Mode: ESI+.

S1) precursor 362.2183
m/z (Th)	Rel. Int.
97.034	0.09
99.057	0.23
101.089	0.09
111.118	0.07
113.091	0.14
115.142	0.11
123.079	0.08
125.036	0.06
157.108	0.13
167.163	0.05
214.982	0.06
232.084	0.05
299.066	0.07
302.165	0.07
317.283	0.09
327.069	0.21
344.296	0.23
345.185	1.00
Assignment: Composition C17H32NO7+; not identified further. This scan alone may not settle the call. Much of the strong signal is not assigned to this ion. RT 133 s.

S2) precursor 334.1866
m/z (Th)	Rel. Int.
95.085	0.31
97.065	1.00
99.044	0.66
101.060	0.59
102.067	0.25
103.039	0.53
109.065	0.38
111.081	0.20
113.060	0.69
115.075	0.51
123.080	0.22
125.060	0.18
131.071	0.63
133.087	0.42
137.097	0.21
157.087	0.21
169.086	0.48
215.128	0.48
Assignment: Ion C15H28NO7+, likely [M+NH4]+ of C15H24O7; structure open. This scan alone may not settle the call. Confidence 0.75. RT 133 s.
Peaks: m/z 215.128 C11H19O4+; m/z 169.086 C9H13O3+; m/z 157.087 C8H13O3+; m/z 137.097 C9H13O+; m/z 133.087 C6H13O3+; m/z 131.071 C6H11O3+; m/z 125.060 C7H9O2+; m/z 123.080 C8H11O+; m/z 115.075 C6H11O2+; m/z 113.060 C6H9O2+; m/z 111.081 C7H11O+; m/z 109.065 C7H9O+; m/z 103.039 C4H7O3+; m/z 101.060 C5H9O2+; m/z 99.044 C5H7O2+; m/z 97.065 C6H9O+; m/z 95.085 C7H11+

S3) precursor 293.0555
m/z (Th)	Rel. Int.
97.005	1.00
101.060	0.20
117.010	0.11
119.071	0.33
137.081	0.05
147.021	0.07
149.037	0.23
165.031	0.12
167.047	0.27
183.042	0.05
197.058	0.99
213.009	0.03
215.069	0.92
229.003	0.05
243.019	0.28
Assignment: Reads as inorganic or metal-containing ion. This scan alone may not settle the call. Confidence 0.78. RT 138 s.

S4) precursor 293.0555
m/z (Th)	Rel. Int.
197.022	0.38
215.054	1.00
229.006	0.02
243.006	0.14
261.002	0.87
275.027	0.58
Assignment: Reads as inorganic or metal-containing ion. This scan alone may not settle the call. Confidence 0.78. RT 139 s.

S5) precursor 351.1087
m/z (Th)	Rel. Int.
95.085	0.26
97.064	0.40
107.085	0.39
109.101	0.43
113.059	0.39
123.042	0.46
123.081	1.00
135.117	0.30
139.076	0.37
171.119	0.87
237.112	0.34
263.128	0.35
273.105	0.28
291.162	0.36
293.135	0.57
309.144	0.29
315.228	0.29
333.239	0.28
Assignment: Fragments with one fitting formula: 135.117 C10H15+, 123.081 C8H11O+, 109.101 C8H13+. RT 139 s.

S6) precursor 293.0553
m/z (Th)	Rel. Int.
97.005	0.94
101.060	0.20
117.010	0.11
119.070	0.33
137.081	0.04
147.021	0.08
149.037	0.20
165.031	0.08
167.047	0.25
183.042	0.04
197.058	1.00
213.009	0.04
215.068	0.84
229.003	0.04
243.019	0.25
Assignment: Reads as inorganic or metal-containing ion. This scan alone may not settle the call. Confidence 0.78. RT 147 s.

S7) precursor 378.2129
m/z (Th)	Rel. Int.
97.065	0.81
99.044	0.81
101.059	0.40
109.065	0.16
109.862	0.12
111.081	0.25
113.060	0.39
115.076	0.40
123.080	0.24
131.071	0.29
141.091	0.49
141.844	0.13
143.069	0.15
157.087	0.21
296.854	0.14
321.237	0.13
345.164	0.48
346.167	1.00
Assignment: Tentative composition C17H32NO8+. Another ion of the same compound would help confirm this. Confidence 0.58. RT 150 s.
Peaks: m/z 157.087 C8H13O3+; m/z 141.091 C8H13O2+; m/z 131.071 C6H11O3+; m/z 123.080 C8H11O+; m/z 115.076 C6H11O2+; m/z 113.060 C6H9O2+; m/z 111.081 C7H11O+; m/z 109.065 C7H9O+; m/z 101.059 C5H9O2+; m/z 99.044 C5H7O2+; m/z 97.065 C6H9O+

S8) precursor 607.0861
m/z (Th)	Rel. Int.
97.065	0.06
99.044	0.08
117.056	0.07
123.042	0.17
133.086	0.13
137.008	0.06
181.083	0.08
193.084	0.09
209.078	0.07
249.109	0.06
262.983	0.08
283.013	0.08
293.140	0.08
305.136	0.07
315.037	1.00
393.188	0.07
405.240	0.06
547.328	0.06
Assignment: Fragments with one fitting formula: 117.056 C5H9O3+, 99.044 C5H7O2+, 97.065 C6H9O+. RT 153 s.

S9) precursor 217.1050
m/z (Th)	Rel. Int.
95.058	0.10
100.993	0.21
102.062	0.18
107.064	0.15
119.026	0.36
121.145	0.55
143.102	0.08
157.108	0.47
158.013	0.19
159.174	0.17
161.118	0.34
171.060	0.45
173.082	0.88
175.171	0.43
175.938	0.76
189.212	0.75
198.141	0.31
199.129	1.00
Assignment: Fragments with one fitting formula: 161.118 C8H17O3+. RT 154 s.

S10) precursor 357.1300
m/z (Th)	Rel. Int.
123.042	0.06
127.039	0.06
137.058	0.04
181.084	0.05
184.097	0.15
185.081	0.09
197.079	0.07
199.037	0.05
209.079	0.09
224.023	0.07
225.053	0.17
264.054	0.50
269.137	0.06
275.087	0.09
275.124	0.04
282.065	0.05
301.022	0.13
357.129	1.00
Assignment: Fragments with one fitting formula: 127.039 C6H7O3+. RT 160 s.

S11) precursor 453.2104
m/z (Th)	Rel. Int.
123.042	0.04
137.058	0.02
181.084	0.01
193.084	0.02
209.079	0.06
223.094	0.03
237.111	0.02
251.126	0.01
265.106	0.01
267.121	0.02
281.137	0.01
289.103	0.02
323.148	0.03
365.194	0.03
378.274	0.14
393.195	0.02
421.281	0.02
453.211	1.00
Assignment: Tentative composition C21H34NaO9+. Confidence 0.70. RT 161 s.
Peaks: m/z 453.211 C21H34NaO9+ (precursor); m/z 365.194 C18H30NaO6+ loss of C3H4O3; m/z 281.137 C13H22NaO5+; m/z 267.121 C12H20NaO5+; m/z 265.106 C12H18NaO5+; m/z 251.126 C12H20NaO4+; m/z 237.111 C11H18NaO4+; m/z 223.094 C10H16NaO4+; m/z 209.079 C9H14NaO4+; m/z 193.084 C9H14NaO3+; m/z 181.084 C8H14NaO3+; m/z 137.058 C6H10NaO2+; m/z 123.042 C5H8NaO2+

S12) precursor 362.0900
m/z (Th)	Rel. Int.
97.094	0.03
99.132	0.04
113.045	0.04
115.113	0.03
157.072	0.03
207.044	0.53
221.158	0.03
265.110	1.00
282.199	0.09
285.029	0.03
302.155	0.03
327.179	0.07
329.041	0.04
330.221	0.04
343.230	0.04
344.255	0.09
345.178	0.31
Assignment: Likely topiramate, CC1(C)OC2COC3(COS(N)(=O)=O)OC(C)(C)OC3C2O1 or a close isomer (C12H21NO8S, [M+Na]+). Class: Dioxolopyrans. This scan alone may not settle the call. Confidence 0.86. RT 166 s.
Peaks: m/z 265.110 C11H21O5S+ loss of CNNaO3
Possible structures for C12H21NO8S [M+Na]+ (probability): topiramate, CC1(C)OC2COC3(COS(N)(=O)=O)OC(C)(C)OC3C2O1, p=86%; none of these, p=14%

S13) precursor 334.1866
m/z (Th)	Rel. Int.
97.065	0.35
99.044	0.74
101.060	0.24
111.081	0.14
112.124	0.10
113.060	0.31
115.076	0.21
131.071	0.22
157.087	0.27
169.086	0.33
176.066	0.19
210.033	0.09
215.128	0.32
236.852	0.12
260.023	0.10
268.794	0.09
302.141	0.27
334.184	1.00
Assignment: Ion C15H28NO7+, likely [M+NH4]+ of C15H24O7; structure open. This scan alone may not settle the call. Confidence 0.74. RT 166 s.
Peaks: m/z 334.184 C15H28NO7+ (precursor); m/z 215.128 C11H19O4+; m/z 169.086 C9H13O3+; m/z 157.087 C8H13O3+; m/z 131.071 C6H11O3+; m/z 115.076 C6H11O2+; m/z 113.060 C6H9O2+; m/z 111.081 C7H11O+; m/z 101.060 C5H9O2+; m/z 99.044 C5H7O2+; m/z 97.065 C6H9O+

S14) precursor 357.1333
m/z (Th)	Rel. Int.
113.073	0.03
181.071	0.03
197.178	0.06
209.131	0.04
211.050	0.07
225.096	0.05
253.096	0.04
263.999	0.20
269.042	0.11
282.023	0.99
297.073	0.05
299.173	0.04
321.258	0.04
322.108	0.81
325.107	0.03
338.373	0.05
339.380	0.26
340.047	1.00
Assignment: Composition C12H25N2O8S+; not identified further. This scan alone may not settle the call. Much of the strong signal is not assigned to this ion. RT 170 s.

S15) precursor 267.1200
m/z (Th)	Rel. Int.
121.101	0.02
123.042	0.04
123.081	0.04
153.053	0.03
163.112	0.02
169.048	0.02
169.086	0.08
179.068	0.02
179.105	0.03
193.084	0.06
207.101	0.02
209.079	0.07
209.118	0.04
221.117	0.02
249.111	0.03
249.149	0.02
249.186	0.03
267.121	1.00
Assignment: Tentative composition C12H20NaO5+. Confidence 0.56. RT 171 s.
Peaks: m/z 267.121 C12H20NaO5+ (precursor); m/z 209.118 C12H17O3+ loss of H3NaO2; m/z 209.079 C9H14NaO4+ loss of C3H6O; m/z 207.101 C12H15O3+ loss of H5NaO2; m/z 193.084 C9H14NaO3+ loss of C3H6O2; m/z 179.105 C9H16NaO2+ loss of C3H4O3; m/z 179.068 C8H12NaO3+ loss of C4H8O2; m/z 169.086 C9H13O3+ loss of C3H7NaO2; m/z 169.048 C6H10NaO4+ loss of C6H10O; m/z 163.112 C11H15O+; m/z 153.053 C6H10NaO3+; m/z 123.081 C8H11O+; m/z 123.042 C5H8NaO2+; m/z 121.101 C9H13+

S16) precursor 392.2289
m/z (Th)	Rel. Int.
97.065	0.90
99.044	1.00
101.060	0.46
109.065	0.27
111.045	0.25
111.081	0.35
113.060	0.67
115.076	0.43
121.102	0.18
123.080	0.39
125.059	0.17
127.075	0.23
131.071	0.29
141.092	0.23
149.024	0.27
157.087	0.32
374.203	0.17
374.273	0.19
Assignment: Tentative composition C18H34NO8+. Confidence 0.64. RT 173 s.
Peaks: m/z 157.087 C8H13O3+; m/z 149.024 C8H5O3+; m/z 141.092 C8H13O2+; m/z 131.071 C6H11O3+; m/z 127.075 C7H11O2+; m/z 125.059 C7H9O2+; m/z 123.080 C8H11O+; m/z 121.102 C9H13+; m/z 115.076 C6H11O2+; m/z 113.060 C6H9O2+; m/z 111.081 C7H11O+; m/z 111.045 C6H7O2+; m/z 109.065 C7H9O+; m/z 101.060 C5H9O2+; m/z 99.044 C5H7O2+; m/z 97.065 C6H9O+

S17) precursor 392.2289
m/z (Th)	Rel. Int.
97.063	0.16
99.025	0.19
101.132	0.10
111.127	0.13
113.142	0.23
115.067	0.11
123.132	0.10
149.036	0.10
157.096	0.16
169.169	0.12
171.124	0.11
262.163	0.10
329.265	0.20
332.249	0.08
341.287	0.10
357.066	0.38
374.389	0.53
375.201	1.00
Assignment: Tentative composition C19H30N5O4+. This scan alone may not settle the call. RT 174 s.

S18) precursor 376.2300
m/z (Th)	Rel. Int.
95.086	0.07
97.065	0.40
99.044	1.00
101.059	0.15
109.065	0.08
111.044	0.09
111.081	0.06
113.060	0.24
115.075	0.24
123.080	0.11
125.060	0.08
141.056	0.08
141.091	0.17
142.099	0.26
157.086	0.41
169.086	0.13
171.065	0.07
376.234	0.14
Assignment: Tentative formulas, best first: C16H35NNaO7+ (94% of fragment height). If right, neutral C16H35NO7, [M+Na]+. If C16H35NNaO7+: peaks explained: 171.065 C8H11O4+, 169.086 C9H13O3+, 157.086 C8H13O3+, 141.091 C8H13O2+, 141.056 C7H9O3+, 125.060 C7H9O2+, 123.080 C8H11O+, 115.075 C6H11O2+, 113.060 C6H9O2+, 111.081 C7H11O+, 111.044 C6H7O2+, 109.065 C7H9O+, 101.059 C5H9O2+, 99.044 C5H7O2+, 97.065 C6H9O+, 95.086 C7H11+. RT 175 s.

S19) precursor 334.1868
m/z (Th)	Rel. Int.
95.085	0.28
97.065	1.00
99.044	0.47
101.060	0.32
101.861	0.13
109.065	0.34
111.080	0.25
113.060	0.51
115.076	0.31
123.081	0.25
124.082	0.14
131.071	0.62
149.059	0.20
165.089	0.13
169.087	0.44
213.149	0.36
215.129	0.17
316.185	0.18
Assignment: Ion C15H28NO7+, likely [M+NH4]+ of C15H24O7; structure open. Confidence 0.77. RT 176 s.
Peaks: m/z 215.129 C11H19O4+; m/z 213.149 C12H21O3+; m/z 169.087 C9H13O3+; m/z 149.059 C9H9O2+; m/z 131.071 C6H11O3+; m/z 123.081 C8H11O+; m/z 115.076 C6H11O2+; m/z 113.060 C6H9O2+; m/z 111.080 C7H11O+; m/z 109.065 C7H9O+; m/z 101.060 C5H9O2+; m/z 99.044 C5H7O2+; m/z 97.065 C6H9O+; m/z 95.085 C7H11+

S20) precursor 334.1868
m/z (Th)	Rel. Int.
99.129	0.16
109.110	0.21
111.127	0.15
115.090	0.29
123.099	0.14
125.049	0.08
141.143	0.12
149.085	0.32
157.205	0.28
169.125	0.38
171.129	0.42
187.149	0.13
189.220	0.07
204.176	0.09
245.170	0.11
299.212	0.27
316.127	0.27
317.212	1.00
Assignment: Composition C15H28NO7+; not identified further. This scan alone may not settle the call. Much of the strong signal is not assigned to this ion. RT 177 s.

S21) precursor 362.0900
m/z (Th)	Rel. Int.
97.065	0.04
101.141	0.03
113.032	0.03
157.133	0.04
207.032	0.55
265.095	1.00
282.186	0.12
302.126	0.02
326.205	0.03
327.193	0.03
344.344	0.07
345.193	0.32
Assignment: Composition C12H21NNaO8S+; not identified further. This scan alone may not settle the call. RT 177 s.

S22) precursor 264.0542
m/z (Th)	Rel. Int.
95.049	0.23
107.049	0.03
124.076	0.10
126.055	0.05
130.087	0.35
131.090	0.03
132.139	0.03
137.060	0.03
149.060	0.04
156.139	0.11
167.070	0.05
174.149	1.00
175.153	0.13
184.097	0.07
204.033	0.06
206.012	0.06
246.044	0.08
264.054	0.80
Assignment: Fragments with one fitting formula: 130.087 C6H12NO2+, 124.076 C7H10NO+. RT 178 s.

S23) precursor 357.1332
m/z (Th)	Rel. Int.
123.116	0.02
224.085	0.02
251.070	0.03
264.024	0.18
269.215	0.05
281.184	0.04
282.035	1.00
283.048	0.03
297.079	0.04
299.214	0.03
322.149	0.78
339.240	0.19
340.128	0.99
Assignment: Composition C12H25N2O8S+; not identified further. This scan alone may not settle the call. Much of the strong signal is not assigned to this ion. RT 180 s.

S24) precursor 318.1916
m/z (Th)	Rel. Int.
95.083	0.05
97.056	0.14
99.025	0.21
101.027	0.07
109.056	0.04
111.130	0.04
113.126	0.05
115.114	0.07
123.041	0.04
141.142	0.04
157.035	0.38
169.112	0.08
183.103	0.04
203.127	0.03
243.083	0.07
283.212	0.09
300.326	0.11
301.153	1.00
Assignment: Composition C15H28NO6+; not identified further. This scan alone may not settle the call. RT 180 s.

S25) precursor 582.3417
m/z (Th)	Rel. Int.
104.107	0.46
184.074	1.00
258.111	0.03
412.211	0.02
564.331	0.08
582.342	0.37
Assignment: Fragments with one fitting formula: 104.107 C5H14NO+. Tentative formulas, best first: C34H48NO7+ (95% of fragment height); C27H53NO10P+ (100% of fragment height). RT 180 s.

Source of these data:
Organism or sample type: Homo sapiens
Acquired on: LTQ Velos ETD
Material: blood plasma
Method: LC-MS/MS lipidomics, positive mode
Dataset: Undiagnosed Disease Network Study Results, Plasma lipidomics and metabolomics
